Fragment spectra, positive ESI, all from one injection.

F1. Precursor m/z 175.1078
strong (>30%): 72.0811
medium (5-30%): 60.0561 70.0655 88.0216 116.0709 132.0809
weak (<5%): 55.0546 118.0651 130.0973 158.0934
Ion C7H15N2O3+, likely [M+H]+ of C7H14N2O3; structure open. Class: Carboxylic acids and derivatives. A better scan would help confirm this. Confidence 0.92. RT = 1.1 min.
Chance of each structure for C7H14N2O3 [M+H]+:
- Gly-Val, CC(C)C(NC(=O)CN)C(=O)O, p=0.45
- other, p=0.55
Annotated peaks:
- 55.0546 C4H7+ (loss of C3H8N2O3)
- 70.0655 C4H8N+ (loss of C3H7NO3)
- 72.0811 C4H10N+ (loss of C3H5NO3)
- 116.0709 C5H10NO2+ (loss of C2H5NO)

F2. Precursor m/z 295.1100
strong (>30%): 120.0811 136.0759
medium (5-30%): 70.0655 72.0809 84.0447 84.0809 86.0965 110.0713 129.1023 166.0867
By mass alone: 166.0867 C9H12NO2+, 136.0759 C8H10NO+, 129.1023 C6H13N2O+, 120.0811 C8H10N+, 86.0965 C5H12N+, 84.0809 C5H10N+, 84.0447 C4H6NO+, 72.0809 C4H10N+, 70.0655 C4H8N+. Ranked ion formulas (unconfirmed): C14H19N2O3S+, score 0.32. RT = 1.9 min

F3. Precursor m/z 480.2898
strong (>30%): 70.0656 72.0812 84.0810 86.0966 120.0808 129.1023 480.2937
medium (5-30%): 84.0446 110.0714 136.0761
Ion C20H39N7NaO5+, likely [M+Na]+ of C20H39N7O5; structure open. Another ion of the same compound would help confirm this. Confidence 0.88. RT = 2.3 min.
Annotated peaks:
- 70.0656 C4H8N+
- 72.0812 C4H10N+
- 84.0446 C4H6NO+
- 84.0810 C5H10N+
- 86.0966 C5H12N+
- 110.0714 C5H8N3+
- 120.0808 C8H10N+
- 129.1023 C6H13N2O+
- 136.0761 C8H10NO+
- 480.2937 C20H39N7NaO5+ (precursor)

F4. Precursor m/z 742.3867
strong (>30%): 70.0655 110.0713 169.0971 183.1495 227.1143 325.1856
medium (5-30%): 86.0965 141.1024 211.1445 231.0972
By mass alone: 141.1024 C7H13N2O+, 110.0713 C5H8N3+, 86.0965 C5H12N+, 70.0655 C4H8N+. RT = 2.4 min

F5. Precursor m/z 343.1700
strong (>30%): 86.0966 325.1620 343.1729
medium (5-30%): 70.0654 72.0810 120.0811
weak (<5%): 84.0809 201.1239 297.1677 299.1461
Ranked ion formulas (unconfirmed): C12H27N2O9+, score 0.83. If right, neutral C12H26N2O9, [M+H]+. Assuming C12H27N2O9+: main product ions: 325.1620 C12H25N2O8+, 299.1461 C10H23N2O8+, 201.1239 C9H17N2O3+, 120.0811 C8H10N+, 86.0966 C5H12N+, 84.0809 C5H10N+, 72.0810 C4H10N+, 70.0654 C4H8N+. RT = 3.1 min

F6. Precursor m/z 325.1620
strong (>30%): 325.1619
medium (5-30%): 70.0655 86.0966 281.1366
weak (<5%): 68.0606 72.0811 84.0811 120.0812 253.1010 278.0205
By mass alone: 120.0812 C8H10N+, 86.0966 C5H12N+, 84.0811 C5H10N+, 72.0811 C4H10N+, 70.0655 C4H8N+. RT = 3.1 min

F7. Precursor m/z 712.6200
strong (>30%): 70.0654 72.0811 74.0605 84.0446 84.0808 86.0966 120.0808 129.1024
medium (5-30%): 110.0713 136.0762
By mass alone: 136.0762 C8H10NO+, 129.1024 C6H13N2O+, 120.0808 C8H10N+, 110.0713 C5H8N3+, 86.0966 C5H12N+, 84.0808 C5H10N+, 84.0446 C4H6NO+, 74.0605 C3H8NO+, 72.0811 C4H10N+, 70.0654 C4H8N+. Ranked ion formulas (unconfirmed): C41H82N3O6+, score 0.08. RT = 4.1 min

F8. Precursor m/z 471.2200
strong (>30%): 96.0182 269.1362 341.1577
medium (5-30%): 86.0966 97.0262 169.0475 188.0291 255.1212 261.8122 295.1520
Ranked ion formulas (unconfirmed): C21H36NaO10+, score 0.54. If right, neutral C21H36O10, [M+Na]+. Assuming C21H36NaO10+: peaks explained: 341.1577 C15H26NaO7+, 295.1520 C14H24NaO5+, 269.1362 C12H22NaO5+, 255.1212 C11H20NaO5+, 169.0475 C6H10NaO4+, 97.0262 C3H6NaO2+. RT = 4.3 min

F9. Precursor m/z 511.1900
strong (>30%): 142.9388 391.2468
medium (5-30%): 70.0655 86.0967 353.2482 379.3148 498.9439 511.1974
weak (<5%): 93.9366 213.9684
By mass alone: 86.0967 C5H12N+, 70.0655 C4H8N+. RT = 4.4 min

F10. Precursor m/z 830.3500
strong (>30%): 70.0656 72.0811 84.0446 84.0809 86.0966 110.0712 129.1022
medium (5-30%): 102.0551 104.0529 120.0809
By mass alone: 129.1022 C6H13N2O+, 120.0809 C8H10N+, 110.0712 C5H8N3+, 102.0551 C4H8NO2+, 86.0966 C5H12N+, 84.0809 C5H10N+, 84.0446 C4H6NO+, 72.0811 C4H10N+, 70.0656 C4H8N+. RT = 4.6 min

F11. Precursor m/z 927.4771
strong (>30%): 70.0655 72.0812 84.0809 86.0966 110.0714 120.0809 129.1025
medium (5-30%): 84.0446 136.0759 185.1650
By mass alone: 136.0759 C8H10NO+, 129.1025 C6H13N2O+, 120.0809 C8H10N+, 110.0714 C5H8N3+, 86.0966 C5H12N+, 84.0809 C5H10N+, 84.0446 C4H6NO+, 72.0812 C4H10N+, 70.0655 C4H8N+. RT = 4.7 min

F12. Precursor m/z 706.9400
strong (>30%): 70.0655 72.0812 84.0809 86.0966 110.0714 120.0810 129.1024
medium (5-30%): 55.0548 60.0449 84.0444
By mass alone: 129.1024 C6H13N2O+, 120.0810 C8H10N+, 110.0714 C5H8N3+, 86.0966 C5H12N+, 84.0809 C5H10N+, 84.0444 C4H6NO+, 72.0812 C4H10N+, 70.0655 C4H8N+, 60.0449 C2H6NO+, 55.0548 C4H7+. RT = 4.8 min

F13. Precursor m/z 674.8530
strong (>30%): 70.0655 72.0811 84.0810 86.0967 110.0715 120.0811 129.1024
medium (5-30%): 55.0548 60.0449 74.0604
By mass alone: 129.1024 C6H13N2O+, 120.0811 C8H10N+, 110.0715 C5H8N3+, 86.0967 C5H12N+, 84.0810 C5H10N+, 74.0604 C3H8NO+, 72.0811 C4H10N+, 70.0655 C4H8N+, 60.0449 C2H6NO+, 55.0548 C4H7+. RT = 4.8 min

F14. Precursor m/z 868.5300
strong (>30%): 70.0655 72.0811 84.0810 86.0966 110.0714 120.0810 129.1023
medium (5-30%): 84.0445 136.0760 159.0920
By mass alone: 159.0920 C10H11N2+, 136.0760 C8H10NO+, 129.1023 C6H13N2O+, 120.0810 C8H10N+, 110.0714 C5H8N3+, 86.0966 C5H12N+, 84.0810 C5H10N+, 84.0445 C4H6NO+, 72.0811 C4H10N+, 70.0655 C4H8N+. RT = 5.0 min

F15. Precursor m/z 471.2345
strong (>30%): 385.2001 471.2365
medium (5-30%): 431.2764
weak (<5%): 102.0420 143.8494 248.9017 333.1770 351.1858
Tentative composition C25H36NaO7+. Confidence 0.72. RT = 5.0 min

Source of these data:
Source: Mus musculus
Acquired on: Q Exactive
Material: ileum
Method: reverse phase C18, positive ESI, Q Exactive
Extract: methanol-water (1:1)
Project: ABX 3D Mouse Plates 1-16
